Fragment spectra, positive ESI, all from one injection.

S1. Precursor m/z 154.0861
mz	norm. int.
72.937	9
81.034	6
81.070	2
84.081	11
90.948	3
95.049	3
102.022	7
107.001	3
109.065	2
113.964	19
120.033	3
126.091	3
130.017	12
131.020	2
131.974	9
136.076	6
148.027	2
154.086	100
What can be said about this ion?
Ion formula C8H12NO2+; adduct and structure open. This scan alone may not settle the call. Elutes at 57 s.

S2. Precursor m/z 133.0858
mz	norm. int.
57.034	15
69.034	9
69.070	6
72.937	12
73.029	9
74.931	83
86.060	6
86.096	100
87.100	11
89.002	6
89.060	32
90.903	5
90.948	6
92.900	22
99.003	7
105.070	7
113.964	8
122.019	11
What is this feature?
Low-mass fragments fit 89.060 C4H9O2+, 86.060 C4H8NO+, 73.029 C3H5O2+, 69.070 C5H9+, 57.034 C3H5O+. Elutes at 57 s.

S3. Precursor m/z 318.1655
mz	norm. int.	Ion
70.065	6	C4H8N+
72.081	12	C4H10N+
80.948	21
82.945	8
86.096	44	C5H12N+
116.071	6	C5H10NO2+
120.081	6	C8H10N+
129.102	6	C6H13N2O+
132.102	31	C6H14NO2+
141.065	27	C6H9N2O2+
159.076	59	C6H11N2O3+
187.071	29	C7H11N2O4+
190.989	7
191.990	19
192.987	22
259.116	8
261.131	100
267.963	7
What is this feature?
Ion C13H24N3O6+, likely [M+H]+ of C13H23N3O6; structure open. Class: Polypeptides. (p = 0.99). Elutes at 57 s.

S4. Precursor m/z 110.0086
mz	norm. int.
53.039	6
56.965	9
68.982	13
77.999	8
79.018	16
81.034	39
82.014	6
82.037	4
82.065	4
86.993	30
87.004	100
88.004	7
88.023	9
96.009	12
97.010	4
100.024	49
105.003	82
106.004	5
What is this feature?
Reads as magnesium adduct ion (MgC3H4NO2+). (p = 0.94). Elutes at 57 s.

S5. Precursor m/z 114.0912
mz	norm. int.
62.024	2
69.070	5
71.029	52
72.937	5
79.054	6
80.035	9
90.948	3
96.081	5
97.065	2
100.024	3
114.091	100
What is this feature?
Tentative composition C6H12NO+. Elutes at 57 s.

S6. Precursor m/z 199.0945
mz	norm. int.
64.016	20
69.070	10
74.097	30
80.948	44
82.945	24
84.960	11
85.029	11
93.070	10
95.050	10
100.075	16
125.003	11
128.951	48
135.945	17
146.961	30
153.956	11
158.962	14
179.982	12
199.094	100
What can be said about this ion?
Tentative composition C8H16NaO4+. This ion alone may not settle the call. Some main peaks are unassigned, so the spectrum may be mixed. Elutes at 58 s.

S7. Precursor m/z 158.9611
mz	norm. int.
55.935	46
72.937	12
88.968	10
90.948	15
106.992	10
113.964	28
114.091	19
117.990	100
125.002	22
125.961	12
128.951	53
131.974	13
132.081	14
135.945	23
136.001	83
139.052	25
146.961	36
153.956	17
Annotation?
Reads as inorganic or metal-containing ion. (p = 0.80). Elutes at 58 s.

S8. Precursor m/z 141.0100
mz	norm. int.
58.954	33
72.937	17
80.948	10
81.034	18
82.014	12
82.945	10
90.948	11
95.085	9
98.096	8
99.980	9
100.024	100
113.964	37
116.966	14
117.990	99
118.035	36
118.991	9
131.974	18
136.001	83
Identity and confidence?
Low-mass fragments fit 81.034 C5H5O+. Elutes at 59 s.

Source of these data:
Source given for the study: environmental samples
MS platform: Q Exactive
Preparation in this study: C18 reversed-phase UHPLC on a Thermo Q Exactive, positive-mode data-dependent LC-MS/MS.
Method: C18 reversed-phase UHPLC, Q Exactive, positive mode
Project: EMP 500 Metabolomics
